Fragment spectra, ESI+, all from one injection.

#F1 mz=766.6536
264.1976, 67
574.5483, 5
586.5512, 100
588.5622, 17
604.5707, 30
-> Likely formula C46H89NO8 ([M+H-H2O]+, ion C46H88NO7+). This scan alone may not settle the call. Retention time: 23.5 min.
Assigned peaks: 588.5622 = C43H72+•

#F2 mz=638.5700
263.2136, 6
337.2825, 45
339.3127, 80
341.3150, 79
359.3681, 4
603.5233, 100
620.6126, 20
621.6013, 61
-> Best ion formula, uncertain: C39H76NO5+. Some main peaks are unassigned, so the spectrum may be mixed. Retention time: 23.5 min.

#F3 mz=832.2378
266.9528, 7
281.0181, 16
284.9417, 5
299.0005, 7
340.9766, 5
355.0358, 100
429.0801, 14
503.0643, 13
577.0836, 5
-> Likely siloxane background ion. This scan alone may not settle the call. Retention time: 23.6 min.

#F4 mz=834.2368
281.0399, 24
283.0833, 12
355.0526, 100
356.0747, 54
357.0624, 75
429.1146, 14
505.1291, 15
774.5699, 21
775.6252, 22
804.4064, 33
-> Likely siloxane background ion. This scan alone may not settle the call. Retention time: 23.6 min.

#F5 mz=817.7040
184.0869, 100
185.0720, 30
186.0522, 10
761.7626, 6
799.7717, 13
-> Best ion formula, uncertain: C47H96N2O6P+. The selected precursor is its M+2 isotope peak. Retention time: 23.6 min.

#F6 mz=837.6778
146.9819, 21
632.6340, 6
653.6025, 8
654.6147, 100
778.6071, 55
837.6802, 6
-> Likely the lipid SM 42:1;O2 (C47H95N2O6P, [M+Na]+). Retention time: 23.6 min.
Assigned peaks: 146.9819 = C2H5NaO4P+; 632.6340 = C42H82NO2+; 654.6147 = C42H81NNaO2+ loss of C5H14NO4P; 778.6071 = C44H86NNaO6P+ loss of C3H9N; 837.6802 = precursor

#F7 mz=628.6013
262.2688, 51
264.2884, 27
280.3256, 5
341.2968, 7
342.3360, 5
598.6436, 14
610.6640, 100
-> Composition C42H78NO2+; not identified further. This scan alone may not settle the call. Some main peaks are unassigned, so the spectrum may be mixed. Retention time: 23.7 min.

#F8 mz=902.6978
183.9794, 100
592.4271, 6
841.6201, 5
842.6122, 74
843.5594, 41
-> Best ion formula, uncertain: C54H97NO7P+. This scan alone may not settle the call. Retention time: 23.7 min.

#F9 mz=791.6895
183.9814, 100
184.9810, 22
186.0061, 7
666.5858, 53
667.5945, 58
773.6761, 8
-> Best ion formula, uncertain: C45H94N2O6P+. The selected precursor is its M+2 isotope peak. Retention time: 23.7 min.

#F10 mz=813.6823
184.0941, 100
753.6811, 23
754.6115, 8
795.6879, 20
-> Best ion formula, uncertain: C47H94N2O6P+. This scan alone may not settle the call. Retention time: 23.8 min.

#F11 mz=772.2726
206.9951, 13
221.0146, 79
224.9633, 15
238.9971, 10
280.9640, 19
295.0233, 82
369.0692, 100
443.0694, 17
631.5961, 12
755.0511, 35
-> Likely siloxane background ion. This scan alone may not settle the call. Retention time: 24.0 min.

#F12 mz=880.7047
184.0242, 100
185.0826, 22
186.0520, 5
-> Best ion formula, uncertain: C52H97NO7P+. The selected precursor is its M+2 isotope peak. Retention time: 24.0 min.

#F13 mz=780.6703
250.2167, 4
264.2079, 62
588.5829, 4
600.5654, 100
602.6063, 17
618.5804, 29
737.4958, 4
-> Composition C47H90NO7+; not identified further. This scan alone may not settle the call. Retention time: 24.0 min.

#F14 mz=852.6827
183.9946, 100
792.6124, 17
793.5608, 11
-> Likely the lipid PC O-42:4 (C50H94NO7P, [M+H]+). This scan alone may not settle the call. Retention time: 24.0 min.

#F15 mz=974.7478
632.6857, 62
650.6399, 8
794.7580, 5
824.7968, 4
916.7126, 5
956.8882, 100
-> Best ion formula, uncertain: C54H104NO13+. Some main peaks are unassigned, so the spectrum may be mixed. Retention time: 24.0 min.

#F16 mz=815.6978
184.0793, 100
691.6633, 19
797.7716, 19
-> Best ion formula, uncertain: C47H96N2O6P+. Some main peaks are unassigned, so the spectrum may be mixed. Retention time: 24.1 min.

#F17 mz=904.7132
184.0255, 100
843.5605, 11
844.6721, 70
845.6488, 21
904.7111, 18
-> Best ion formula, uncertain: C54H99NO7P+. This scan alone may not settle the call. Retention time: 24.1 min.

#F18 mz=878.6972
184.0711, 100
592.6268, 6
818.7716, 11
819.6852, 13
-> Best ion formula, uncertain: C52H97NO7P+. This scan alone may not settle the call. Retention time: 24.1 min.

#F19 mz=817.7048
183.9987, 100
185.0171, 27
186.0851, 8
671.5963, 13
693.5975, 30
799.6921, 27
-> Best ion formula, uncertain: C55H93O4+. Some main peaks are unassigned, so the spectrum may be mixed. Retention time: 24.1 min.

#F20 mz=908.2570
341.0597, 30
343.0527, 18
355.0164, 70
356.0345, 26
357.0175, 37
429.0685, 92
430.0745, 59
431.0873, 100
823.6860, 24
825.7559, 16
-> Likely siloxane background ion. This scan alone may not settle the call. Retention time: 24.2 min.

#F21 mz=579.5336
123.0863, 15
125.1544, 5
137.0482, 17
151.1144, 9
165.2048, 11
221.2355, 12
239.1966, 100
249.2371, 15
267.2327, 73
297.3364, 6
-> Composition C37H71O4+; not identified further. This scan alone may not settle the call. Retention time: 24.2 min.

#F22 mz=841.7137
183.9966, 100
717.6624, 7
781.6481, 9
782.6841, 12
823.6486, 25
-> Best ion formula, uncertain: C49H98N2O6P+. This scan alone may not settle the call. Some main peaks are unassigned, so the spectrum may be mixed. Retention time: 24.2 min.

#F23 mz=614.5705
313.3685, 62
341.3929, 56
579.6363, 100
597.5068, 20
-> Best ion formula, uncertain: C37H76NO5+. This scan alone may not settle the call. Some main peaks are unassigned, so the spectrum may be mixed. Retention time: 24.2 min.

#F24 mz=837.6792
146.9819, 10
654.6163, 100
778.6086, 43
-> Likely the lipid SM 42:1;O2 (C47H95N2O6P, [M+Na]+). Retention time: 24.2 min.
Assigned peaks: 146.9819 = C2H5NaO4P+; 778.6086 = C44H86NNaO6P+ loss of C3H9N

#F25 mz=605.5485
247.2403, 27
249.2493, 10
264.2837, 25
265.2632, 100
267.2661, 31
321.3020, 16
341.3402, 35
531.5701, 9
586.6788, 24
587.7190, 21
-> Best ion formula, uncertain: C39H73O4+. Retention time: 24.3 min.

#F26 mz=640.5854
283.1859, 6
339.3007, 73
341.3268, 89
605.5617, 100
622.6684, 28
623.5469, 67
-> Best ion formula, uncertain: C39H78NO5+. This scan alone may not settle the call. Some main peaks are unassigned, so the spectrum may be mixed. Retention time: 24.3 min.

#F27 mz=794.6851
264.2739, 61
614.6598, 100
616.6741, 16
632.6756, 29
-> Likely the lipid HexCer 42:1;O2 (C48H93NO8, [M+H-H2O]+). Retention time: 24.4 min.
Assigned peaks: 614.6598 = C43H84N+ loss of C5H8O7; 616.6741 = C43H86N+ loss of C5H6O7

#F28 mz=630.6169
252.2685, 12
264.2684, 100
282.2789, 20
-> A weak lead: Cer 42:2;O2, C42H81NO3, [M+H-H2O]+. Retention time: 24.4 min.
Assigned peaks: 252.2685 = C17H34N+; 264.2684 = C18H34N+; 282.2789 = C18H36NO+

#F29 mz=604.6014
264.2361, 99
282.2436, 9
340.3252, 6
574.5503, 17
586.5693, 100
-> Composition C40H78NO2+; not identified further. This scan alone may not settle the call. Retention time: 24.5 min.

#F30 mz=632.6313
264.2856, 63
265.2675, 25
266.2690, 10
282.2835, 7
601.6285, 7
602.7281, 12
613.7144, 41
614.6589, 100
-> Composition C42H82NO2+; not identified further. This scan alone may not settle the call. Some main peaks are unassigned, so the spectrum may be mixed. Retention time: 24.5 min.

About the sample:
Mass spectrometer: LTQ Velos ETD
Study design: Plasma lipidomics (LC-MS/MS) of people in a rare undiagnosed disease network, their relatives and a reference population without known metabolic disease. The design supports comparing patient and family samples against reference individuals, with blanks and NIST plasma QCs monitoring data quality.
Sample: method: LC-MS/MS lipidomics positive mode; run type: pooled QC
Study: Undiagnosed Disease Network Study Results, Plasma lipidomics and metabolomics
